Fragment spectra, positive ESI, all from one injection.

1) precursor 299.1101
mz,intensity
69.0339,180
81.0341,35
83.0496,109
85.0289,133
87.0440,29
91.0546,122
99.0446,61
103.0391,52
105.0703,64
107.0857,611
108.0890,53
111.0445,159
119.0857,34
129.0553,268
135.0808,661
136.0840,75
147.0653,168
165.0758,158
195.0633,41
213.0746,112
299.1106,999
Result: Likely formula C12H20O7 ([M+Na]+, ion C12H20NaO7+). (p = 0.80). Retention 302 s.
Ranked candidates for C12H20O7 [M+Na]+: 3R-[3R-(3R-Hydroxybutyryloxy)-butyryloxy)buteric acid, CC(O)CC(=O)OC(C)CC(=O)OC(C)CC(=O)O (49%); not listed (51%)

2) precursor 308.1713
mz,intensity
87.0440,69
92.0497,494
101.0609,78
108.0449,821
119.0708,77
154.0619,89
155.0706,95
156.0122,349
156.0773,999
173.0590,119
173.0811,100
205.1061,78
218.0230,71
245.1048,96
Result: Fragments with one fitting formula: 119.0708 C5H11O3+, 108.0449 C6H6NO+, 92.0497 C6H6N+. Formula: undetermined. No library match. Retention 365 s.

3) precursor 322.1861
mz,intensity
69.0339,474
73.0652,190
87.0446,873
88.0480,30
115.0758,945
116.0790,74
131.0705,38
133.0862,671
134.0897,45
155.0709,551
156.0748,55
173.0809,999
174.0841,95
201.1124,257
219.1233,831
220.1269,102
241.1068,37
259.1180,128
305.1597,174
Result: Precursor loses NH3 to 305.1597. Tentatively CCOC(=O)CC(C)OC(=O)CC(C)OC(=O)CC(C)O (C14H24O7, [M+NH4]+). Class: Carboxylic acids and derivatives. (p = 0.54). Retention 422 s.
Ranked candidates for C14H24O7 [M+NH4]+: CCOC(=O)CC(C)OC(=O)CC(C)OC(=O)CC(C)O (54%); not listed (46%)

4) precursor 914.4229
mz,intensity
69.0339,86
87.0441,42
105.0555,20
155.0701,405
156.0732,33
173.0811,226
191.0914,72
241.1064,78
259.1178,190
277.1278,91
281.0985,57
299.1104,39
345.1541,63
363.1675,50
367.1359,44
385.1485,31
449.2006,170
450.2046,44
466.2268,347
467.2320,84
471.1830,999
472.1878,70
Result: [2M+NH4]+ of C20H32O11, probably CC(O)CC(=O)OC(C)CC(=O)OC(C)CC(=O)OC(C)CC(=O)OC(C)CC(=O)O. Class: Carboxylic acids and derivatives. This ion alone may not settle the call. (p = 0.73). Retention 449 s.

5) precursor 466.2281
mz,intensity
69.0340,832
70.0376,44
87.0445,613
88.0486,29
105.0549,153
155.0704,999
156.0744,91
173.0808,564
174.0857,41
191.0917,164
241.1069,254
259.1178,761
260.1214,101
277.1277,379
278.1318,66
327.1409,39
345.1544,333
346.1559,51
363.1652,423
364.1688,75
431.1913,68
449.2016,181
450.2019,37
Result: Precursor loses NH3 to 449.2016. [M+NH4]+ of C20H32O11, probably CC(O)CC(=O)OC(C)CC(=O)OC(C)CC(=O)OC(C)CC(=O)OC(C)CC(=O)O. Class: Carboxylic acids and derivatives. (p = 0.71). Retention 450 s.
Ranked candidates for C20H32O11 [M+NH4]+: CC(O)CC(=O)OC(C)CC(=O)OC(C)CC(=O)OC(C)CC(=O)OC(C)CC(=O)O (71%); not listed (29%)

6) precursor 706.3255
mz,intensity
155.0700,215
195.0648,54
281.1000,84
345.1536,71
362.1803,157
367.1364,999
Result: Formula candidates: C30H53NNaO16+ 0.68. Top candidate: [M+Na]+ of C30H53NO16. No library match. Retention 483 s.

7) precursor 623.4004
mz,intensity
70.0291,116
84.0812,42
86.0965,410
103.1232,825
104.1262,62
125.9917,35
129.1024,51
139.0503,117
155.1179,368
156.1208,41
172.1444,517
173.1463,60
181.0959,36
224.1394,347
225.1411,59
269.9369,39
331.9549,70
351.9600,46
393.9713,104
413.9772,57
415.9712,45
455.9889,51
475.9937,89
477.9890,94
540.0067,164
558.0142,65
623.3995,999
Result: Fragments with one fitting formula: 172.1444 C8H18N3O+, 103.1232 C5H15N2+, 86.0965 C5H12N+. Formula candidates: C32H55N4O8+ 0.10. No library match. Retention 588 s.

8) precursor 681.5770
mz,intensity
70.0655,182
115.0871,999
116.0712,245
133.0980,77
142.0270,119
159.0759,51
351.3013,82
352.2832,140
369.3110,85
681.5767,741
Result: [M+H]+ of C40H76N2O6; a weak lead is CCCCCCCCCCCCCC(CC(=O)NC(CCCN)C(=O)O)OC(=O)CC(O)CCCCCCCC1CC1CCCCCC or something close to it. Class: Carboxylic acids and derivatives. (p = 0.53). Retention 830 s.
Ranked candidates for C40H76N2O6 [M+H]+: CCCCCCCCCCCCCC(CC(=O)NC(CCCN)C(=O)O)OC(=O)C(O)CCCCCCCCC1CC1CCCCCC (30%); CCCCCCCCCCCCCC(CC(=O)NC(CCCN)C(=O)O)OC(=O)CC(O)CCCCCCCC1CC1CCCCCC (30%); not listed (40%)

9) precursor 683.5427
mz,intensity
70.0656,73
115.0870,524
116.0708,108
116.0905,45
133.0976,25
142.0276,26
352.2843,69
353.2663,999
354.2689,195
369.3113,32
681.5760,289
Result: The ion is C38H76NaO8+. A better scan would help confirm this. Retention 867 s.

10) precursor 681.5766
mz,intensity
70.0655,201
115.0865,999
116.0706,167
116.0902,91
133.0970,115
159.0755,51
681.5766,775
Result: [M+H]+ of C40H76N2O6; a weak lead is CCCCCCCCCCCCCC(CC(=O)NC(CCCN)C(=O)O)OC(=O)CC(O)CCCCCCCC1CC1CCCCCC or something close to it. Class: Carboxylic acids and derivatives. (p = 0.53). Retention 1035 s.
Ranked candidates for C40H76N2O6 [M+H]+: CCCCCCCCCCCCCC(CC(=O)NC(CCCN)C(=O)O)OC(=O)C(O)CCCCCCCCC1CC1CCCCCC (30%); CCCCCCCCCCCCCC(CC(=O)NC(CCCN)C(=O)O)OC(=O)CC(O)CCCCCCCC1CC1CCCCCC (30%); not listed (40%)

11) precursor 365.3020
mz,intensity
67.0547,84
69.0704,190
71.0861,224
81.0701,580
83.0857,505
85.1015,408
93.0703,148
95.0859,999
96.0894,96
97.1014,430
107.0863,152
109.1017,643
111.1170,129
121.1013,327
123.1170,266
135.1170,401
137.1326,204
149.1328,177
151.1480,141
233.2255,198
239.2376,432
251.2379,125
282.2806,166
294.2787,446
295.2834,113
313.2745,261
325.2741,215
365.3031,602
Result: Fragments with one fitting formula: 109.1017 C8H13+, 95.0859 C7H11+, 81.0701 C6H9+. Formula candidates: C21H42NaO3+ 0.11. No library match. Retention 1043 s.

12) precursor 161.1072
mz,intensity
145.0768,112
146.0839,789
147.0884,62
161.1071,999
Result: Likely formula C10H12N2 ([M+H]+, ion C10H13N2+). (p = 0.82). Retention 1195 s.

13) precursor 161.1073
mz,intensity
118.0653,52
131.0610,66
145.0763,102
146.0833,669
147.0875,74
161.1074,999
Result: Tentative composition C10H13N2+. The call may need more than this one scan. (p = 0.75). Retention 1286 s.

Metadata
Organism or sample type: Burkholderia cenocepacia
Mass spectrometer: impact II
Sample: strain: J2315; extract: ethyl acetate; method: positive mode, impact II; medium: M9 minimal medium
Title: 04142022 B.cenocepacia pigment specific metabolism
